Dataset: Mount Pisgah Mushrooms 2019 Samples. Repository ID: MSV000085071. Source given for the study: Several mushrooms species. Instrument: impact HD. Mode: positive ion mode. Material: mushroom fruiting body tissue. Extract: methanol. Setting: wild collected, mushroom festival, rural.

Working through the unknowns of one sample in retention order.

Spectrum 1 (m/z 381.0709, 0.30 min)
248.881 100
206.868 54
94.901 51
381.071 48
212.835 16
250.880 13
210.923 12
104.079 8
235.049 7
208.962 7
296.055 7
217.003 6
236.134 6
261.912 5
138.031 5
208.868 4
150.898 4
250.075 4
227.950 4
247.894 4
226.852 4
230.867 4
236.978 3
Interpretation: Reads as inorganic or metal-containing ion.

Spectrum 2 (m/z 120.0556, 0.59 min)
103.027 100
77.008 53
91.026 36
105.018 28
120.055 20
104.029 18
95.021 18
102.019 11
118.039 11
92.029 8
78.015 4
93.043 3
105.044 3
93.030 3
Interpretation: No confident formula. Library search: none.

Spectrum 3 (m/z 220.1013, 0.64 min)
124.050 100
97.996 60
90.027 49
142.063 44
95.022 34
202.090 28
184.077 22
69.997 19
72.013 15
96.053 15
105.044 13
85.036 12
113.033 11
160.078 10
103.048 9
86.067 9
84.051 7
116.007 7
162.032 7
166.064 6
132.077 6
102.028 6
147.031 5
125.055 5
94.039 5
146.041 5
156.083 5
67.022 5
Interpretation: Precursor loses H2O to 202.090. No confident formula. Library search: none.

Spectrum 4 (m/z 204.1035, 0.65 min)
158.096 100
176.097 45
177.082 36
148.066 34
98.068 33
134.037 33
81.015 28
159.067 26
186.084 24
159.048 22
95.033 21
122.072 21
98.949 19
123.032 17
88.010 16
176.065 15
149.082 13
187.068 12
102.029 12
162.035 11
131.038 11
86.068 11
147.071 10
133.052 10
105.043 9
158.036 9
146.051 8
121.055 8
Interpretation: No confident formula. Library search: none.

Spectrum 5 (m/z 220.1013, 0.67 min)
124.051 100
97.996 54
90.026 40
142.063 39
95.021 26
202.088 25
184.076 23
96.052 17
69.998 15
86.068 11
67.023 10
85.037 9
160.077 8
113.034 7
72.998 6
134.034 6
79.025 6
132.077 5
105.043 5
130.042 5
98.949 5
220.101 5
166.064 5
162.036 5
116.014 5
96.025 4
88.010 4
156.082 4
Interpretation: No confident formula. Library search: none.

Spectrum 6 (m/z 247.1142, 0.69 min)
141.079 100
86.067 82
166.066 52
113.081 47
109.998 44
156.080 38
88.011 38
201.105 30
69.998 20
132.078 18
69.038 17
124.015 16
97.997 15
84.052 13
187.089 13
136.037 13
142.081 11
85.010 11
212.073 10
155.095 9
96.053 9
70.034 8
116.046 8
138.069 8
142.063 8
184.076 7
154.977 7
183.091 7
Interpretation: No confident formula. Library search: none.

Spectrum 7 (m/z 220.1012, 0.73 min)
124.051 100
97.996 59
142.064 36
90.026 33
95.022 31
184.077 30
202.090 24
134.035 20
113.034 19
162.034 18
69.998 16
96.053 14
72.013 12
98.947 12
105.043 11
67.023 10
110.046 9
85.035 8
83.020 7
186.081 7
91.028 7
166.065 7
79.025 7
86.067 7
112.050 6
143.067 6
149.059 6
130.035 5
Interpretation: Precursor loses H2O to 202.090. No confident formula. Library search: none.

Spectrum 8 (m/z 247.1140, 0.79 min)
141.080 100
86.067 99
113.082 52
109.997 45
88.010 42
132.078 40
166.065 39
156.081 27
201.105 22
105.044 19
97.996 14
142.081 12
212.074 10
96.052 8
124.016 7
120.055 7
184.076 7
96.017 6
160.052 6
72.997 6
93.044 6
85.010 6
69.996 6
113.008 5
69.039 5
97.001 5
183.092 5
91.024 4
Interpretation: Small ions: 120.055 C6H6N3+, 113.082 C4H9N4+, 105.044 C6H5N2+. No confident formula. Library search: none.

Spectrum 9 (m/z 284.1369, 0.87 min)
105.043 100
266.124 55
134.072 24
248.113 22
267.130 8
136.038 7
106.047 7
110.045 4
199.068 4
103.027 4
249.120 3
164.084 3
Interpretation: No confident formula. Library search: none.

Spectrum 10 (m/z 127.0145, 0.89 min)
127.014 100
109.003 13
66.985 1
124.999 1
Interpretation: Tentative composition C4H3N2O3+.
Peak assignments: 109.003 C4HN2O2+ | 127.014 C4H3N2O3+ (precursor)

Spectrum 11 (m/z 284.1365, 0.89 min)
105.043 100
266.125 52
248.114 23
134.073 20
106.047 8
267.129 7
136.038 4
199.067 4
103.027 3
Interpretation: Precursor loses H2O to 266.125, 2 H2O to 248.114. No confident formula. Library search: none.

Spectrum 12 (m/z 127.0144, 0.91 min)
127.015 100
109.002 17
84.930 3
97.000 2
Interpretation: Tentative composition C4H3N2O3+. A better scan would help confirm this.

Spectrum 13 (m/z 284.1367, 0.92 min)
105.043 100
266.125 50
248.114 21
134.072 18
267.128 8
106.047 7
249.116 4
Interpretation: Precursor loses H2O to 266.125, 2 H2O to 248.114. No confident formula. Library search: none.

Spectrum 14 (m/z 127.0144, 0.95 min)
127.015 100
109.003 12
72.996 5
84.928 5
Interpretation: Tentative composition C4H3N2O3+. A better scan would help confirm this.
Peak assignments: 109.003 C4HN2O2+ | 127.015 C4H3N2O3+ (precursor)

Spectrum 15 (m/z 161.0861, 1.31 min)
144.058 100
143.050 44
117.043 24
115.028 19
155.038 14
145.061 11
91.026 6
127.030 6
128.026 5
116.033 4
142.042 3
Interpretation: Likely calcium adduct ion: CaC6H17O2+.

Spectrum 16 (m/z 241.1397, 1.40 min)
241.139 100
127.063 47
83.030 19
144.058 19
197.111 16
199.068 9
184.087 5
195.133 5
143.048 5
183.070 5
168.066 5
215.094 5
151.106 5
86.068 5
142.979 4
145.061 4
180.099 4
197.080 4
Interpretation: Precursor loses CH2O2 to 195.133. No confident formula. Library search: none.

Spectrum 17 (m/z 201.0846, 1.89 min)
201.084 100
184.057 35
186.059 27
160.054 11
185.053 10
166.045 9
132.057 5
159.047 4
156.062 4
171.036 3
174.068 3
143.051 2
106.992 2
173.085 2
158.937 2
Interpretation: Precursor loses NH3 to 184.057, CH3NO to 156.062. No confident formula. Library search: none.

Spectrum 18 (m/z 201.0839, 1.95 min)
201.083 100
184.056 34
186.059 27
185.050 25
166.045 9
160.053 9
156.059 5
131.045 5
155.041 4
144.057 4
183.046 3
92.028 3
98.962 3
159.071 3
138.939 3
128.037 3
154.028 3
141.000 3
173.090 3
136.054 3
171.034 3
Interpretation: Precursor loses NH3 to 184.056, C2H6O to 155.041. No confident formula. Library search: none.

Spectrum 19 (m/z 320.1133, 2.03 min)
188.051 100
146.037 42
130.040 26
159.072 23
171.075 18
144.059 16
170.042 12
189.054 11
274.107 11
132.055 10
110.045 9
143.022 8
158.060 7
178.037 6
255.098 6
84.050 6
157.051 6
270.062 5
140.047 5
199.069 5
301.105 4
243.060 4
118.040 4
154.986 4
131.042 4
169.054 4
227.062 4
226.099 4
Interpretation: Precursor loses CH2O2 to 274.107. Small ions: 132.055 C7H6N3+. No confident formula. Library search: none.
